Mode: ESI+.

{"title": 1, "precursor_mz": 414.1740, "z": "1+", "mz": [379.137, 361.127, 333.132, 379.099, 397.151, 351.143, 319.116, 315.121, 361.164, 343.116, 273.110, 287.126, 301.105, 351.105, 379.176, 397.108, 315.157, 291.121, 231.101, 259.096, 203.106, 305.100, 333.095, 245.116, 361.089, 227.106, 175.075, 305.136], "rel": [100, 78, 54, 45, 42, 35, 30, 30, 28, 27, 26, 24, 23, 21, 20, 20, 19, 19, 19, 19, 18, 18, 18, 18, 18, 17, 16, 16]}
Candidate ion formulas, none certain: C19H28NO9+ (score 0.83, explains 68%). If right, neutral C19H24O9, [M+NH4]+. If C19H28NO9+: peaks explained: 379.137 C19H23O8+, 361.127 C19H21O7+, 351.143 C18H23O7+, 351.105 C17H19O8+, 343.116 C19H19O6+, 333.132 C18H21O6+, 333.095 C17H17O7+, 319.116 C17H19O6+, 315.121 C18H19O5+, 301.105 C17H17O5+, 291.121 C16H19O5+, 287.126 C17H19O4+, 273.110 C16H17O4+, 245.116 C15H17O3+, 231.101 C14H15O3+, 227.106 C15H15O2+, 203.106 C13H15O2+, 175.075 C11H11O2+. Mass differences fit H2O + NH3 to 379.137. RT = 244 s

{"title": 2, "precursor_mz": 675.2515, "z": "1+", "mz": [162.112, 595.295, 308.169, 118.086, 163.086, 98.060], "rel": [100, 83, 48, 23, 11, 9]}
Mass differences fit SO3 to 595.295. Fragments with one fitting formula: 162.112 C7H16NO3+, 118.086 C5H12NO2+, 98.060 C5H8NO+. RT = 218 s

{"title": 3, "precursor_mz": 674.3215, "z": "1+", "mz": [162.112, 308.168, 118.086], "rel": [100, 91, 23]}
Fragments with one fitting formula: 162.112 C7H16NO3+, 118.086 C5H12NO2+. RT = 181 s

{"title": 4, "precursor_mz": 360.1638, "z": "1+", "mz": [325.089, 325.127, 307.116, 343.101, 342.151, 297.095, 307.079, 247.095, 297.131, 279.122, 279.085, 251.090, 265.070, 219.101, 265.106, 289.106, 261.111, 201.090, 191.069, 343.136, 283.080, 189.090, 219.064, 237.075, 87.044, 223.060, 215.106, 163.075], "rel": [100, 97, 93, 89, 72, 65, 47, 44, 44, 42, 41, 39, 38, 36, 32, 31, 30, 28, 27, 27, 23, 23, 23, 22, 21, 17, 14, 14], "ann": ["", "C16H21O7+ (loss of H2O + NH3)", "C16H19O6+ (loss of 2 H2O + NH3)", "", "", "C14H17O7+ (loss of C2H9NO)", "", "C14H15O4+", "", "C15H19O5+ (loss of CH7NO3)", "C14H15O6+ (loss of C2H11NO2)", "C13H15O5+", "C13H13O6+ (loss of C3H13NO2)", "C13H15O3+", "C14H17O5+ (loss of C2H9NO3)", "C16H17O5+ (loss of H9NO3)", "C15H17O4+ (loss of CH9NO4)", "C13H13O2+", "C11H11O3+", "C16H23O8+ (loss of NH3)", "C13H15O7+ (loss of C3H11NO)", "C12H13O2+", "", "", "C4H7O2+", "", "C14H15O2+", "C10H11O2+"]}
C16H26NO8+; most likely C16H22O8 as [M+NH4]+. No structure assigned. RT = 192 s

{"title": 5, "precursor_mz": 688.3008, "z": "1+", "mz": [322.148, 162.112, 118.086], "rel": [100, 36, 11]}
Candidate ion formulas, none certain: C28H50NO18+ (score 0.21, explains 96%); C39H47NO8P+ (score 0.12, explains 96%). Fragments with one fitting formula: 162.112 C7H16NO3+, 118.086 C5H12NO2+. RT = 189 s

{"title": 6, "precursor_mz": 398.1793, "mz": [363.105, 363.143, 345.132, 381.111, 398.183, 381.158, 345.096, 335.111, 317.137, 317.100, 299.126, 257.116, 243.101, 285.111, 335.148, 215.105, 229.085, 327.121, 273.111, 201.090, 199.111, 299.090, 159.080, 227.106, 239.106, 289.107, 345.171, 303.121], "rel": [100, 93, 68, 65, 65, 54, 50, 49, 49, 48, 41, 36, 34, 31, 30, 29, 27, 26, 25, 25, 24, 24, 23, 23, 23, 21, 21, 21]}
Mass differences fit H2O + NH3 to 363.143. RT = 222 s

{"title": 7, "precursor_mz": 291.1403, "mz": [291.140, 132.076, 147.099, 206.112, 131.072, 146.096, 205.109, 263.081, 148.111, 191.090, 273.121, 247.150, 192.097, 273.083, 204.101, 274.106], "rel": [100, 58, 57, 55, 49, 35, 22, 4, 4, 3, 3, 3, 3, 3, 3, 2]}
Tentative composition C16H20NO4+. What was isolated is the M+1 isotope of that ion. RT = 198 s

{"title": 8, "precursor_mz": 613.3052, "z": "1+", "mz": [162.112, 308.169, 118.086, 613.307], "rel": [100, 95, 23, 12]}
Candidate ion formulas, none certain: C28H45N4O11+ (score 0.40, explains 93%). Fragments with one fitting formula: 162.112 C7H16NO3+, 118.086 C5H12NO2+. RT = 220 s

{"title": 9, "precursor_mz": 446.1643, "z": "1+", "mz": [103.039, 89.059, 133.085, 411.127, 428.197, 393.113, 87.044, 365.122, 351.107, 333.096, 217.085, 347.148, 305.100, 259.096, 393.155, 375.144, 347.111, 383.131, 287.090, 323.113, 379.101, 99.044, 319.116, 163.075, 277.105, 279.083, 173.096, 219.064], "rel": [100, 68, 58, 51, 47, 47, 33, 29, 23, 20, 20, 18, 18, 18, 18, 17, 17, 17, 17, 17, 16, 16, 15, 15, 15, 14, 14, 14], "ann": ["C4H7O3+", "C4H9O2+", "C6H13O3+", "C19H23O10+ (loss of H2O + NH3)", "", "", "C4H7O2+", "C18H21O8+ (loss of CH7NO3)", "C17H19O8+ (loss of C2H9NO3)", "C17H17O7+", "C13H13O3+", "", "", "", "", "", "C18H19O7+ (loss of CH9NO4)", "C18H23O9+ (loss of CH5NO2)", "C16H15O5+", "", "C18H19O9+ (loss of CH9NO2)", "C5H7O2+", "C17H19O6+", "C10H11O2+", "C15H17O5+", "", "C12H13O+", "C12H11O4+"]}
C19H28NO11+; most likely C19H24O11 as [M+NH4]+. No structure assigned. A better scan would help confirm this. RT = 231 s

{"title": 10, "precursor_mz": 450.1628, "z": "1+", "mz": [450.164, 432.152, 293.127, 415.131, 275.117, 388.164, 232.074, 397.114, 414.146, 204.080, 114.054, 96.044, 144.080, 350.221, 371.138, 314.080, 140.034, 182.096, 109.064, 370.156, 341.090, 231.101, 406.172, 99.044, 404.149, 303.111, 386.152, 383.059], "rel": [100, 26, 14, 10, 9, 6, 5, 5, 5, 4, 4, 4, 4, 2, 2, 2, 2, 2, 2, 2, 2, 2, 2, 2, 2, 2, 2, 1], "ann": ["C24H24N3O6+ precursor", "C24H22N3O5+ (loss of H2O)", "C18H17N2O2+", "", "C18H15N2O+", "C23H22N3O3+ (loss of CH2O3)", "C16H10NO+", "", "", "C15H10N+", "C5H8NO2+", "C5H6NO+", "C10H10N+", "", "C23H19N2O3+ (loss of CH5NO3)", "C20H12NO3+", "C6H6NO3+", "C13H12N+", "C7H9O+", "", "C21H13N2O3+", "C14H15O3+", "", "C5H7O2+", "", "C19H15N2O2+", "", ""]}
Tentative composition C24H24N3O6+. A better scan would help confirm this. RT = 202 s

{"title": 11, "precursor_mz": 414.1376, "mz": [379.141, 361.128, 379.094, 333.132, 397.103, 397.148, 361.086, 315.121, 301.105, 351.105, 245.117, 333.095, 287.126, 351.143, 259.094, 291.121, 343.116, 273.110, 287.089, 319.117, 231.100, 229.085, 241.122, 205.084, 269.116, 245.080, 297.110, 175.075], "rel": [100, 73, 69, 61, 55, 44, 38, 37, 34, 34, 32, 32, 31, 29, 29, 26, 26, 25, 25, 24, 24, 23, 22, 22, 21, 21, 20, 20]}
Likely metal adduct ion. RT = 207 s

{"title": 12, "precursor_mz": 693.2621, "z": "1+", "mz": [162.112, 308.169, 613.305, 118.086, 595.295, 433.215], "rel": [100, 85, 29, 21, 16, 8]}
Mass differences fit SO3 to 613.305. Fragments with one fitting formula: 162.112 C7H16NO3+, 118.086 C5H12NO2+. RT = 217 s

{"title": 13, "precursor_mz": 426.1739, "mz": [391.143, 391.092, 409.156, 345.132, 409.109, 373.127, 327.121, 363.143, 285.111, 363.104, 373.089, 317.101, 299.092, 211.111, 303.120, 229.086, 373.164, 271.093, 329.136, 259.094, 331.116, 355.115, 303.087, 163.075, 281.116, 239.105, 327.086, 345.095], "rel": [100, 77, 73, 71, 56, 54, 53, 52, 43, 34, 33, 29, 28, 28, 27, 26, 26, 23, 19, 18, 18, 17, 17, 17, 16, 16, 16, 15], "ann": ["", "", "", "C19H21O6+ (loss of CH7NO3)", "", "C20H21O7+ (loss of 2 H2O + NH3)", "C19H19O5+ (loss of CH9NO4)", "C19H23O7+ (loss of CH5NO2)", "C17H17O4+", "", "", "C17H17O6+", "", "C15H15O+", "", "C14H13O3+", "", "", "C19H21O5+ (loss of CH7NO4)", "C15H15O4+", "C18H19O6+ (loss of C2H9NO3)", "C20H19O6+ (loss of H9NO3)", "", "C10H11O2+", "C18H17O3+", "", "C18H15O6+ (loss of C2H13NO3)", "C18H17O7+ (loss of C2H11NO2)"]}
Tentative composition C20H28NO9+. Another ion of the same compound would help confirm this. RT = 211 s

{"title": 14, "precursor_mz": 428.1896, "mz": [393.112, 411.125, 375.146, 393.154, 375.103, 347.112, 365.122, 347.148, 329.100, 329.137, 357.132, 315.121, 301.105, 259.095, 319.117, 287.090, 243.101, 333.133, 333.095, 137.059, 191.070, 231.101, 201.090, 315.084, 255.100, 269.080, 273.110, 213.090], "rel": [100, 62, 59, 57, 53, 51, 49, 27, 26, 24, 24, 24, 23, 22, 22, 21, 21, 21, 20, 20, 19, 19, 19, 18, 18, 18, 17, 17], "ann": ["", "", "", "", "", "C18H19O7+ (loss of C2H11NO2)", "C18H21O8+ (loss of C2H9NO)", "C19H23O6+ (loss of CH7NO3)", "C18H17O6+ (loss of C2H13NO3)", "C19H21O5+ (loss of CH9NO4)", "C20H21O6+ (loss of H9NO3)", "C18H19O5+", "C17H17O5+", "", "C17H19O6+", "", "", "C18H21O6+ (loss of C2H9NO3)", "C17H17O7+ (loss of C3H13NO2)", "C8H9O2+", "C11H11O3+", "C14H15O3+", "C13H13O2+", "C17H15O6+", "", "", "", "C14H13O2+"]}
C20H30NO9+; most likely C20H26O9 as [M+NH4]+. No structure assigned. RT = 219 s

{"title": 15, "precursor_mz": 432.1850, "mz": [89.059, 133.085, 177.111, 415.252, 87.044], "rel": [100, 67, 21, 18, 5], "ann": ["C4H9O2+", "C6H13O3+", "C8H17O4+", "", "C4H7O2+"]}
Tentative composition C19H30NO10+. RT = 228 s

{"title": 16, "precursor_mz": 414.1740, "mz": [379.141, 379.094, 361.127, 351.106, 397.105, 333.132, 397.156, 315.121, 333.095, 273.110, 227.106, 319.117, 361.089, 231.101, 301.105, 343.115, 351.144, 291.085, 245.116, 255.101, 287.090, 319.080, 215.106, 287.127, 201.090, 273.076, 259.095, 213.091], "rel": [100, 64, 64, 51, 45, 45, 40, 39, 37, 31, 30, 30, 28, 28, 27, 26, 24, 24, 23, 22, 21, 20, 20, 19, 18, 18, 18, 18], "ann": ["", "", "C19H21O7+ (loss of 2 H2O + NH3)", "C17H19O8+ (loss of C2H9NO)", "", "C18H21O6+ (loss of CH7NO3)", "", "C18H19O5+ (loss of CH9NO4)", "C17H17O7+ (loss of C2H11NO2)", "C16H17O4+", "C15H15O2+", "C17H19O6+ (loss of C2H9NO3)", "", "C14H15O3+", "C17H17O5+", "", "", "", "C15H17O3+", "C16H15O3+", "C16H15O5+", "C16H15O7+ (loss of C3H13NO2)", "C14H15O2+", "C17H19O4+", "C13H13O2+", "", "", "C14H13O2+"]}
C19H28NO9+; most likely C19H24O9 as [M+NH4]+. No structure assigned. RT = 201 s

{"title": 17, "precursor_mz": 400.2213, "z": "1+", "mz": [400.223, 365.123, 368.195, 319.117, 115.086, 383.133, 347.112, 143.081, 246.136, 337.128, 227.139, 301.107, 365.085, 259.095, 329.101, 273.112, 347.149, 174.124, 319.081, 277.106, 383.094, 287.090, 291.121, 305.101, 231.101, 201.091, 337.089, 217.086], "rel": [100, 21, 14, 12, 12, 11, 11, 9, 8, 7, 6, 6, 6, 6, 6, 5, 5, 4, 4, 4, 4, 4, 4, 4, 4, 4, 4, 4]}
Mass differences fit CH4O to 368.195. Fragments with one fitting formula: 143.081 C6H11N2O2+, 115.086 C5H11N2O+. RT = 192 s

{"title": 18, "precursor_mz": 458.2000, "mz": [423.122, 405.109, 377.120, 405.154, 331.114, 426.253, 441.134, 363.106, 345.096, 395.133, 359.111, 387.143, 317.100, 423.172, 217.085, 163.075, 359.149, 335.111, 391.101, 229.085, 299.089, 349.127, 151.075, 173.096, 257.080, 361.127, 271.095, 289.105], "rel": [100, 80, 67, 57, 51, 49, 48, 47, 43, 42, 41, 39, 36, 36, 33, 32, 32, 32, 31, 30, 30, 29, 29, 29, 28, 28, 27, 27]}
C21H32NO10+; most likely C21H28O10 as [M+NH4]+. No structure assigned. RT = 232 s

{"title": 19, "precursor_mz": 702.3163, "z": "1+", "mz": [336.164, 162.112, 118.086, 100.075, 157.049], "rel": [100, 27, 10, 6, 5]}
Fragments with one fitting formula: 162.112 C7H16NO3+, 157.049 C7H9O4+, 118.086 C5H12NO2+, 100.075 C5H10NO+. RT = 220 s

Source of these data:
Source given for the study: environmental samples
Instrument: Q Exactive
Preparation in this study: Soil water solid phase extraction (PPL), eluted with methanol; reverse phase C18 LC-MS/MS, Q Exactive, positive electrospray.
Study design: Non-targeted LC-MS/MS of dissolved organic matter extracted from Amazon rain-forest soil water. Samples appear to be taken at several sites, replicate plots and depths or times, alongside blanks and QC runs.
Setting: Amazon rain-forest soil
Material: soil dissolved organic matter
Extract: solid phase extraction (PPL), methanol
Method: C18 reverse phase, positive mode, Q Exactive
Study: Soil DOM
Keywords: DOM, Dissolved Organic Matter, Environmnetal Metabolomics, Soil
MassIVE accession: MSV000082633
